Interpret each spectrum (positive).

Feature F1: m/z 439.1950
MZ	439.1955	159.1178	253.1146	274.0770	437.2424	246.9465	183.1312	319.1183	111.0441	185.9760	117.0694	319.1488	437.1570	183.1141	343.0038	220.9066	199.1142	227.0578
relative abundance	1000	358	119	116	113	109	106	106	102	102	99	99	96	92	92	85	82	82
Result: Best ion formula, uncertain: C20H32NaO9+. A better scan would help confirm this. RT 281 s.

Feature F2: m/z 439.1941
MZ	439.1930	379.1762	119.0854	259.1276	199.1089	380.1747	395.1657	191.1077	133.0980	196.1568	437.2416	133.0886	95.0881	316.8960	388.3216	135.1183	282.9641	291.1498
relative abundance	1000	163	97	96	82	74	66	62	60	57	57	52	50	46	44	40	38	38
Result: Best ion formula, uncertain: C20H32NaO9+. RT 281 s.

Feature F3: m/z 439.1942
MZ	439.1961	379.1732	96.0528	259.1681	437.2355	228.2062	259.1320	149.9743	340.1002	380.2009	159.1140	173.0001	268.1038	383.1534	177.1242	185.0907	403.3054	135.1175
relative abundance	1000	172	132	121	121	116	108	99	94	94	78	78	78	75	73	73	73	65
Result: Losses from the precursor: C2H4O2 to 379.1732, C6H12O6 to 259.1320. Best ion formula, uncertain: C20H32NaO9+. A better scan would help confirm this. RT 284 s.

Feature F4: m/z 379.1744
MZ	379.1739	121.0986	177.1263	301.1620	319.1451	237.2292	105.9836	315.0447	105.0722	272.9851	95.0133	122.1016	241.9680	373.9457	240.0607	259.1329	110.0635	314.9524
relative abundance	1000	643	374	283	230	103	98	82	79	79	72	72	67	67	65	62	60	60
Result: Best ion formula, uncertain: C20H27O7+. RT 284 s.

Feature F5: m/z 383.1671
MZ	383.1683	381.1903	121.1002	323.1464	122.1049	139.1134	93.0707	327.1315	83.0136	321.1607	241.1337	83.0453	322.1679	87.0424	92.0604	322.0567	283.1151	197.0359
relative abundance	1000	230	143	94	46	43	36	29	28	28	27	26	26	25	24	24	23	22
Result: Losses from the precursor: C2H4O2 to 323.1464. Best ion formula, uncertain: C17H28NaO8+. RT 286 s.

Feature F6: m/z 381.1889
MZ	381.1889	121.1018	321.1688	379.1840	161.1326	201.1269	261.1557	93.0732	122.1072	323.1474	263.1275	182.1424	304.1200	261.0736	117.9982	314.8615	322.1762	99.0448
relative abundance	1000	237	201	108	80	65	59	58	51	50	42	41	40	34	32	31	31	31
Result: Losses from the precursor: C2H4O2 to 321.1688, C6H12O6 to 201.1269. C18H30NaO7+; most likely C18H30O7 as [M+Na]+. No structure assigned. A better scan would help confirm this. RT 287 s.

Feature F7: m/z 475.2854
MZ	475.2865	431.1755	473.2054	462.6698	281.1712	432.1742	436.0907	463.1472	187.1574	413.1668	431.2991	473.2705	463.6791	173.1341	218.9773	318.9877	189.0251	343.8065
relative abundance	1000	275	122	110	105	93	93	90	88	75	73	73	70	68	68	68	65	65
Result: Best ion formula, uncertain: C28H43O4S+. A better scan would help confirm this. RT 288 s.

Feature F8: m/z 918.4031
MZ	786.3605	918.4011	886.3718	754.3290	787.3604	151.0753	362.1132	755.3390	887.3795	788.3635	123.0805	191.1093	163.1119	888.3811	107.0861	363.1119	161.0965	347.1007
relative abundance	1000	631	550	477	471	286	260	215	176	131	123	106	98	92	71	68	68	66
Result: Losses from the precursor: CH4O to 886.3718, C5H8O4 to 786.3605. By mass alone: 163.1119 C11H15O+, 123.0805 C8H11O+, 107.0861 C8H11+. No formula scored well. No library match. RT 289 s.

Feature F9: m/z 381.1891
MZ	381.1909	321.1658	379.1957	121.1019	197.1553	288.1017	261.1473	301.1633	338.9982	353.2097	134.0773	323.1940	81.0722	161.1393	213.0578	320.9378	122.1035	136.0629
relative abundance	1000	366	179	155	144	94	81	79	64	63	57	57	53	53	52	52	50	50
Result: Losses from the precursor: C2H4O2 to 321.1658. By mass alone: 161.1393 C6H17N4O+, 121.1019 C9H13+. No formula scored well. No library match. RT 289 s.

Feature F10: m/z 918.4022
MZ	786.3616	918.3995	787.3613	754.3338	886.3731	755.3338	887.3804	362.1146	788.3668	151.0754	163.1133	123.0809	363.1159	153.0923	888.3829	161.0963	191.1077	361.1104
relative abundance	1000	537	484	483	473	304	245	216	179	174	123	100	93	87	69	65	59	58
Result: Losses from the precursor: CH4O to 886.3731, C5H8O4 to 786.3616. By mass alone: 123.0809 C8H11O+. No formula scored well. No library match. RT 290 s.

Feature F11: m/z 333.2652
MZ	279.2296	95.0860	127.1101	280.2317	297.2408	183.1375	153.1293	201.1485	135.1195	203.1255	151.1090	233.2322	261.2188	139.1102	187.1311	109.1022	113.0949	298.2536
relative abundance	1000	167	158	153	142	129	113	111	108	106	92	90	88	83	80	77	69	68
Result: The ion is C18H37O5+. A better scan would help confirm this. RT 294 s.
Ranked candidates for C18H36O5 [M+H]+: Isophloionolic acid, O=C(O)CCCCCCCC(O)C(O)CCCCCCCCO 12%; 9,10,13-trihydroxystearic acid, CCCCCC(O)CCC(O)C(O)CCCCCCCC(=O)O 4%; 9,10,12-trihydroxyoctadecanoic acid, CCCCCCC(O)CC(O)C(O)CCCCCCCC(=O)O 3%; not listed 81%

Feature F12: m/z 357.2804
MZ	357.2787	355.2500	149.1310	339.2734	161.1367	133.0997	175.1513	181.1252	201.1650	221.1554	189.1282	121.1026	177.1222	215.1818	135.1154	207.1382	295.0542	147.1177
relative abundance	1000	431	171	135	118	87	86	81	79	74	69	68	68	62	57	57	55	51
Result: The ion is C24H37O2+. A better scan would help confirm this. RT 296 s.

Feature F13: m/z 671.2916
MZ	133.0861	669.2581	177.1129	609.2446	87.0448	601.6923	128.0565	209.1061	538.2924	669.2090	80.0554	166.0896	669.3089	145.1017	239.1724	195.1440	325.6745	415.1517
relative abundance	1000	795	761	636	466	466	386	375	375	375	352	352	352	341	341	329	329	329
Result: By mass alone: 145.1017 C11H13+, 133.0861 C6H13O3+, 87.0448 C4H7O2+. Often a marker: 133.0861 (polyethylene glycol unit); isomers are possible. No formula scored well. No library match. RT 297 s.

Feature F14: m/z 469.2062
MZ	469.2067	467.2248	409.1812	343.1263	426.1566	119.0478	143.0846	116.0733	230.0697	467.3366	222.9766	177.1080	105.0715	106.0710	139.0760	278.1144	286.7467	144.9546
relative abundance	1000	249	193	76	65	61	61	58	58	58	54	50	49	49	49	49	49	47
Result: Best ion formula, uncertain: C21H34NaO10+. A better scan would help confirm this. RT 298 s.

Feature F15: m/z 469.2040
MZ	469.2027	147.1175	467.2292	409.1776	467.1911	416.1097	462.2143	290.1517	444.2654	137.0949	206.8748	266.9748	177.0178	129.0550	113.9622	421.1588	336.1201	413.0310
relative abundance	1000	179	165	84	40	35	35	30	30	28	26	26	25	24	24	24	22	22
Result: Best ion formula, uncertain: C21H34NaO10+. A better scan would help confirm this. RT 299 s.

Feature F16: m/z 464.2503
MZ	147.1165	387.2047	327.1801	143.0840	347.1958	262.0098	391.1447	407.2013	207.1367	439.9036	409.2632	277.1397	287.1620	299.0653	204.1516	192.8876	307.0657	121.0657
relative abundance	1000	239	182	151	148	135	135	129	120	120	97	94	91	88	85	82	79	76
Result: C21H38NO10+; most likely C21H34O10 as [M+NH4]+. No structure assigned. A better scan would help confirm this. RT 300 s.

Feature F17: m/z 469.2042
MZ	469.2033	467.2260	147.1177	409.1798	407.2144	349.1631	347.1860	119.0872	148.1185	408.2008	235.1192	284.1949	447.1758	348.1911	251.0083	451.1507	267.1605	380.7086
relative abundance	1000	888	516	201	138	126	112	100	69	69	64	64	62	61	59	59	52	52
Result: Best ion formula, uncertain: C21H34NaO10+. A better scan would help confirm this. RT 301 s.

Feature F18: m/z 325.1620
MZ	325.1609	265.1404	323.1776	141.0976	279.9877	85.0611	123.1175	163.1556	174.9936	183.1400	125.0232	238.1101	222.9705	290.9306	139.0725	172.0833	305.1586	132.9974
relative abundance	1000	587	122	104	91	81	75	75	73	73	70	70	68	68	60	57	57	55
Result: Losses from the precursor: C2H4O2 to 265.1404. Best ion formula, uncertain: C15H26NaO6+. A better scan would help confirm this. RT 302 s.

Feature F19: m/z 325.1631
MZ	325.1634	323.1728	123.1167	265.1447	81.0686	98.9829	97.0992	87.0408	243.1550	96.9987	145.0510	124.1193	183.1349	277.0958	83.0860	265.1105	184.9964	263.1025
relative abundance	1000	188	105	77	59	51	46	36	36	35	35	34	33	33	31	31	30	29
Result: Best ion formula, uncertain: C15H26NaO6+. A better scan would help confirm this. RT 303 s.

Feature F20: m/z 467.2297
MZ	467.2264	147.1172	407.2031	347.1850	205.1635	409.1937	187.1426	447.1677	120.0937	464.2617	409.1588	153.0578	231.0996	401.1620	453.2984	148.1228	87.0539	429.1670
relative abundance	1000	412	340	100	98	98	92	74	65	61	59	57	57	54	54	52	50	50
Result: By mass alone: 147.1172 C11H15+. No formula scored well. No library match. RT 303 s.

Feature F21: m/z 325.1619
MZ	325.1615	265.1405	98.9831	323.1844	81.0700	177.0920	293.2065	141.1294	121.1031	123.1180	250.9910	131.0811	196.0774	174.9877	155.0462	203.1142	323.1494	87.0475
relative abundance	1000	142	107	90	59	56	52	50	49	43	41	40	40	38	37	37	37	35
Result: Losses from the precursor: C2H4O2 to 265.1405. Best ion formula, uncertain: C15H26NaO6+. RT 304 s.

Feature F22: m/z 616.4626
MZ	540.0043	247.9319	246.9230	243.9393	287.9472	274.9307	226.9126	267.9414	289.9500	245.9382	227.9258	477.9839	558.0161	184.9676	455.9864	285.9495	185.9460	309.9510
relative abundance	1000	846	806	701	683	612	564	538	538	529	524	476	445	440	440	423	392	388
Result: Best ion formula, uncertain: C30H66NO11+. A better scan would help confirm this. Much of the strong signal is not assigned to this ion. RT 306 s.

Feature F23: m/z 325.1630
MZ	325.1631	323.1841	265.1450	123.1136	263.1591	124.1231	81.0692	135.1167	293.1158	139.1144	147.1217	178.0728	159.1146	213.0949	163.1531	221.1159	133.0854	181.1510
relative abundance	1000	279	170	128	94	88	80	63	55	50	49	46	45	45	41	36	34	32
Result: Best ion formula, uncertain: C15H26NaO6+. A better scan would help confirm this. RT 307 s.

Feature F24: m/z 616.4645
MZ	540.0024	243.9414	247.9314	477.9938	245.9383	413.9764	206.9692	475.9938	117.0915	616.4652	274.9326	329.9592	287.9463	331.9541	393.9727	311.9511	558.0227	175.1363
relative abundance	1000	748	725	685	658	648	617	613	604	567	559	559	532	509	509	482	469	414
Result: Best ion formula, uncertain: C30H66NO11+. A better scan would help confirm this. Much of the strong signal is not assigned to this ion. RT 308 s.

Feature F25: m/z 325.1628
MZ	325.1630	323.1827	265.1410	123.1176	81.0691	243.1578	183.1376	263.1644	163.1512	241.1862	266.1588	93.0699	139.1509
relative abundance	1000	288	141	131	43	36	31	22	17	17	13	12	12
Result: Losses from the precursor: C2H4O2 to 265.1410. Best ion formula, uncertain: C15H26NaO6+. A better scan would help confirm this. RT 308 s.

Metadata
Sample origin: Homo sapiens
MS platform: maXis
Study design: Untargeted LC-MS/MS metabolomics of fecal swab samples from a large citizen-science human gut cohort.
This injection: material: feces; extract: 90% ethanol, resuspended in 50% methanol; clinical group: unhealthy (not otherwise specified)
Dataset: AmericanGut3K dataset
